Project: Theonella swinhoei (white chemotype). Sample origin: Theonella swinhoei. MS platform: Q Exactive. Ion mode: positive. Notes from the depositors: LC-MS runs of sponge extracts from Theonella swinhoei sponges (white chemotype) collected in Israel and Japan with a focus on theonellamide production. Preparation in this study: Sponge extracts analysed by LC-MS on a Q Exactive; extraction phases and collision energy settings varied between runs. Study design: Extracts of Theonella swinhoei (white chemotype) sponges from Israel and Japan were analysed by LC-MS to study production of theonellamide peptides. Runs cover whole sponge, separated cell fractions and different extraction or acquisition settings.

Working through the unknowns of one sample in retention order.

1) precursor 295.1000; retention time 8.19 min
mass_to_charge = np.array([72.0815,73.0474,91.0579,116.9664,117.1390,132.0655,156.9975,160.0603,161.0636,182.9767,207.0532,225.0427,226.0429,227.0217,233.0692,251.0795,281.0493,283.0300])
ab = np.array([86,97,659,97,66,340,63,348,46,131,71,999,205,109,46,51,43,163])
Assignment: Fragments with one fitting formula: 132.0655 C5H10NO3+, 72.0815 C4H10N+.

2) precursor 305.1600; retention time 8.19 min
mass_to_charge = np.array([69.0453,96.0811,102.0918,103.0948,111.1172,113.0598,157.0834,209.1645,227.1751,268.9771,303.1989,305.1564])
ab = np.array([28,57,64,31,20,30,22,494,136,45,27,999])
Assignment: Fragments with one fitting formula: 113.0598 C6H9O2+, 102.0918 C5H12NO+, 96.0811 C6H10N+, 69.0453 C3H5N2+.

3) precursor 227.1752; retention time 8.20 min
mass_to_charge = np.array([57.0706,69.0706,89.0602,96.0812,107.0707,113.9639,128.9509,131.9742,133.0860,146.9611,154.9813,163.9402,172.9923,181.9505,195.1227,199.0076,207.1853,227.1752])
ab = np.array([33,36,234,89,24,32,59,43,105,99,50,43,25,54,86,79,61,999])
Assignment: Ion formula probably C12H23N2O2+.

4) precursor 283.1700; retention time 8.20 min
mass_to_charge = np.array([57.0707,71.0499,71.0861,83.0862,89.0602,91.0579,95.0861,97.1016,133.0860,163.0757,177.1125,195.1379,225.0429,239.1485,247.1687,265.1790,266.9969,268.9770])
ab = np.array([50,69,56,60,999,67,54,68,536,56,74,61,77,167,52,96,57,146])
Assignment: Fragments with one fitting formula: 133.0860 C6H13O3+, 97.1016 C7H13+, 95.0861 C7H11+, 89.0602 C4H9O2+, 83.0862 C6H11+, 71.0861 C5H11+, 71.0499 C4H7O+. Commonly read as 133.0860 (polyethylene glycol unit), 89.0602 (polyethylene glycol unit), though other structures fit.

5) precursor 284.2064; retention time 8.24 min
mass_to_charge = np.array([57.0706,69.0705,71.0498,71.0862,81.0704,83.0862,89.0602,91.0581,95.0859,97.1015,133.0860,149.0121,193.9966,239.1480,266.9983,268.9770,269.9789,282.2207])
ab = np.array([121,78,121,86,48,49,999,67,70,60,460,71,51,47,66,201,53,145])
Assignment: Ion formula probably C12H30NO6+. Confidence 0.51.
Peaks: 57.0706 C4H9+ | 69.0705 C5H9+ | 71.0498 C4H7O+ | 71.0862 C5H11+ | 81.0704 C6H9+ | 83.0862 C6H11+ | 89.0602 C4H9O2+ | 95.0859 C7H11+ | 97.1015 C7H13+ | 133.0860 C6H13O3+

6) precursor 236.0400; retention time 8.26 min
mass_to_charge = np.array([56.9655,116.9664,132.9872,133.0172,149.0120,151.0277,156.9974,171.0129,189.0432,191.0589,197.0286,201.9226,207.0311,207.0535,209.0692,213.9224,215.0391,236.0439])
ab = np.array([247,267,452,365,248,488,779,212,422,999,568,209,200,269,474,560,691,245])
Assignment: Unknown.

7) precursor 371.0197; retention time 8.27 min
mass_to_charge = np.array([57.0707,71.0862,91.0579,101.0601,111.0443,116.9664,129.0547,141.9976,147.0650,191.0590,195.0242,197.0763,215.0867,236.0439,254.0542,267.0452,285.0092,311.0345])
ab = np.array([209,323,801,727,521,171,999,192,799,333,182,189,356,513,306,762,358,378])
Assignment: Fragments with one fitting formula: 129.0547 C6H9O3+, 111.0443 C6H7O2+, 101.0601 C5H9O2+, 71.0862 C5H11+.

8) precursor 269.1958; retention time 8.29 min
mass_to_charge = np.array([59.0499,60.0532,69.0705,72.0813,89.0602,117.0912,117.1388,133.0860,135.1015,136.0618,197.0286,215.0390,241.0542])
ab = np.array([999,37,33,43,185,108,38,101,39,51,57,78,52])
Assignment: Ion formula probably C12H29O6+. Confidence 0.58.
Peaks: 59.0499 C3H7O+ | 89.0602 C4H9O2+ | 117.0912 C6H13O2+ | 133.0860 C6H13O3+

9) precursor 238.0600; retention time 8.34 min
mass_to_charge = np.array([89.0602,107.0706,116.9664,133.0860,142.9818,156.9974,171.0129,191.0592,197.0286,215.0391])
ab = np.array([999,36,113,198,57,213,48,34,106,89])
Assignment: Fragments with one fitting formula: 133.0860 C6H13O3+, 89.0602 C4H9O2+. Commonly read as 133.0860 (polyethylene glycol unit), 89.0602 (polyethylene glycol unit), though other structures fit.

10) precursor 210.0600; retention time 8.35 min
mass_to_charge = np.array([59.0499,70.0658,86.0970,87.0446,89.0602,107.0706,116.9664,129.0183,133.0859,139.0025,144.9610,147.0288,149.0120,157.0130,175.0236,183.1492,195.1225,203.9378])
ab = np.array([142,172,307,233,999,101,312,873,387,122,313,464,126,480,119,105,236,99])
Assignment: Ion formula probably C6H12NO7+. The call may need more than this one scan. Confidence 0.74.
Peaks: 59.0499 C3H7O+ | 87.0446 C4H7O2+ | 89.0602 C4H9O2+ | 107.0706 C4H11O3+ | 129.0183 C5H5O4+ (CH7NO3 lost) | 147.0288 C5H7O5+ (CH5NO2 lost) | 157.0130 C6H5O5+ (2 H2O + NH3 lost) | 175.0236 C6H7O6+ (H2O + NH3 lost)

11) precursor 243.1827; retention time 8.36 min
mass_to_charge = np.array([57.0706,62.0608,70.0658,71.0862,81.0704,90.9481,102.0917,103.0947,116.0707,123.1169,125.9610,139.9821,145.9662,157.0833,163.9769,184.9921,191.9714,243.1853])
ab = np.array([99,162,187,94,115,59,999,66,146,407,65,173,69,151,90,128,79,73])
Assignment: Fragments with one fitting formula: 123.1169 C9H15+, 116.0707 C5H10NO2+, 102.0917 C5H12NO+, 81.0704 C6H9+, 71.0862 C5H11+, 70.0658 C4H8N+, 62.0608 C2H8NO+. Commonly read as 70.0658 (proline immonium), though other structures fit.

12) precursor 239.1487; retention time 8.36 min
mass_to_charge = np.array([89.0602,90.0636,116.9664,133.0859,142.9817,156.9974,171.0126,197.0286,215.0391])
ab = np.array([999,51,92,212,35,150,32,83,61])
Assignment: [M+H]+ of C10H22O6; best candidate, uncertain: pentaethylene glycol, OCCOCCOCCOCCOCCO. Confidence 0.61.
Peaks: 89.0602 C4H9O2+ | 133.0859 C6H13O3+
Ranked candidates for C10H22O6 [M+H]+: pentaethylene glycol, OCCOCCOCCOCCOCCO (0.61) | other (0.39)

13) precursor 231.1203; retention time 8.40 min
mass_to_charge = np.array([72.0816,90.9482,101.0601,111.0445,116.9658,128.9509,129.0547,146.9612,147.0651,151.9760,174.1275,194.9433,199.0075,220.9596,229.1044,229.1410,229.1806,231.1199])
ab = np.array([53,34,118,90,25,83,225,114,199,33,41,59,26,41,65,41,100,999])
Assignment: Unassigned.

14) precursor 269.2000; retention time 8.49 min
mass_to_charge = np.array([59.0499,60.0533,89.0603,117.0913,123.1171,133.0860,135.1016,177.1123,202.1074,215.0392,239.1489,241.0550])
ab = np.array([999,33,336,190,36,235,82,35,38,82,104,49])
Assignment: No annotation.

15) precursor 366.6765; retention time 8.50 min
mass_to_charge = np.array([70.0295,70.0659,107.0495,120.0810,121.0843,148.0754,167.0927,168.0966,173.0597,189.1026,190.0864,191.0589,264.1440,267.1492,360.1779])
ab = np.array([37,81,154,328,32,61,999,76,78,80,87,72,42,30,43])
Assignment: Fragments with one fitting formula: 120.0810 C8H10N+, 107.0495 C7H7O+, 70.0659 C4H8N+. Commonly read as 120.0810 (phenylalanine immonium), though other structures fit.

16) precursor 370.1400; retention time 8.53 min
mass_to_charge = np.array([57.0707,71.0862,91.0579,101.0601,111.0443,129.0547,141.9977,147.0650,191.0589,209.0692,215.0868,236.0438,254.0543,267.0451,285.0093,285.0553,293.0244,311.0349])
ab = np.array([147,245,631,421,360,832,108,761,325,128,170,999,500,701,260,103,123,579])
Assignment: Fragments with one fitting formula: 129.0547 C6H9O3+, 111.0443 C6H7O2+, 101.0601 C5H9O2+, 71.0862 C5H11+.

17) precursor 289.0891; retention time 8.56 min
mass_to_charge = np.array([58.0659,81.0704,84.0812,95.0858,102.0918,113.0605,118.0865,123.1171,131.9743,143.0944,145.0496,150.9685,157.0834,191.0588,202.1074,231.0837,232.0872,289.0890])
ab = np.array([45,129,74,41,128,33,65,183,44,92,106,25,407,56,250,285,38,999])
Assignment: Fragments with one fitting formula: 118.0865 C5H12NO2+, 113.0605 C6H9O2+, 95.0858 C7H11+, 84.0812 C5H10N+, 81.0704 C6H9+. Commonly read as 84.0812 (lysine or pipecolate immonium), though other structures fit.

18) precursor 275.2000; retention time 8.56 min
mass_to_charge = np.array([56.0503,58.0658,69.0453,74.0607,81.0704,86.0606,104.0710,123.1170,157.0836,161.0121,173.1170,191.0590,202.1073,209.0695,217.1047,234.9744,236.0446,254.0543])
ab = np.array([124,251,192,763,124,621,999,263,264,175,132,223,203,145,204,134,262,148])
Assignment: Fragments with one fitting formula: 123.1170 C9H15+, 81.0704 C6H9+, 74.0607 C3H8NO+, 69.0453 C3H5N2+, 58.0658 C3H8N+.

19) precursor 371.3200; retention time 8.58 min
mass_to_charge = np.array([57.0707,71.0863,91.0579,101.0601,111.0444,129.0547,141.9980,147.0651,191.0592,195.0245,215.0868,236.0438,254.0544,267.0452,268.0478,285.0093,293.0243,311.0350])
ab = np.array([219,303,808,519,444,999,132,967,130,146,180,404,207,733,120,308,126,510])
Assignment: Fragments with one fitting formula: 129.0547 C6H9O3+, 111.0444 C6H7O2+, 101.0601 C5H9O2+, 71.0863 C5H11+.

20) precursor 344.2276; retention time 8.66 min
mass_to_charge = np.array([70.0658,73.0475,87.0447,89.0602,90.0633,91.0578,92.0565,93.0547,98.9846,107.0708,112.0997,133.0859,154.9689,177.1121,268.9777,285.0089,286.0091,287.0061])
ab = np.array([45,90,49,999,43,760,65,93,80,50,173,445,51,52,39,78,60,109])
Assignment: [M+NH4]+ of C14H30O8; best candidate, uncertain: heptaethylene glycol, OCCOCCOCCOCCOCCOCCOCCO. Confidence 0.56.
Peaks: 87.0447 C4H7O2+ | 89.0602 C4H9O2+ | 93.0547 C3H9O3+ | 107.0708 C4H11O3+ | 133.0859 C6H13O3+ | 177.1121 C8H17O4+
Ranked candidates for C14H30O8 [M+NH4]+: heptaethylene glycol, OCCOCCOCCOCCOCCOCCOCCO (0.56) | other (0.44)

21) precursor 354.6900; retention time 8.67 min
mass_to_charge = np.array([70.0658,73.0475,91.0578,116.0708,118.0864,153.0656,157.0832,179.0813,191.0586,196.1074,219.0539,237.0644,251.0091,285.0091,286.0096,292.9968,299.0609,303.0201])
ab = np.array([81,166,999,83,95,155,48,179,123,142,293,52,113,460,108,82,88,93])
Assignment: Fragments with one fitting formula: 118.0864 C5H12NO2+, 116.0708 C5H10NO2+, 70.0658 C4H8N+.

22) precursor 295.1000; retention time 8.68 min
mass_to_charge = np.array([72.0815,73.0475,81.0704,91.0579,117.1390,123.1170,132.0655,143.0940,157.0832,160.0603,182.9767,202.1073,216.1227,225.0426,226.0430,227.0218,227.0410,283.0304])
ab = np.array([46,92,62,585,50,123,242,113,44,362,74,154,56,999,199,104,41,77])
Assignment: Fragments with one fitting formula: 132.0655 C5H10NO3+, 123.1170 C9H15+, 81.0704 C6H9+.

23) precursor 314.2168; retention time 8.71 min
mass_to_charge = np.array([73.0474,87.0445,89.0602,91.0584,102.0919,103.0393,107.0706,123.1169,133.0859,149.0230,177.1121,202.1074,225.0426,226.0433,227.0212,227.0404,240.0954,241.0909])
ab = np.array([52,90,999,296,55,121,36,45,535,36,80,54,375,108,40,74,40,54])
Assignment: Likely formula C13H28O7 ([M+NH4]+, ion C13H32NO7+). Confidence 0.89.
Peaks: 87.0445 C4H7O2+ | 89.0602 C4H9O2+ | 103.0393 C4H7O3+ | 123.1169 C9H15+ | 133.0859 C6H13O3+
Ranked candidates for C13H28O7 [M+NH4]+: hexaethylene glycol monomethyl ether, COCCOCCOCCOCCOCCOCCO (0.35) | other (0.65)

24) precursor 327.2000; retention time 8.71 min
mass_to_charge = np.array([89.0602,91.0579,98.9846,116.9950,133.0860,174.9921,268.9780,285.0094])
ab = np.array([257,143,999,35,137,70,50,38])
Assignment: Fragments with one fitting formula: 133.0860 C6H13O3+, 89.0602 C4H9O2+. Commonly read as 89.0602 (polyethylene glycol unit), though other structures fit. Ranked ion formulas (unconfirmed): C13H28N4NaO4+, score 0.09.

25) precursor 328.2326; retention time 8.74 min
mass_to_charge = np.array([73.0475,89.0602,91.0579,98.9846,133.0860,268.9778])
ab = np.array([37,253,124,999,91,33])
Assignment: Ion formula probably C14H34NO7+. The call may need more than this one scan. Some main peaks are unassigned, so the spectrum may be mixed.
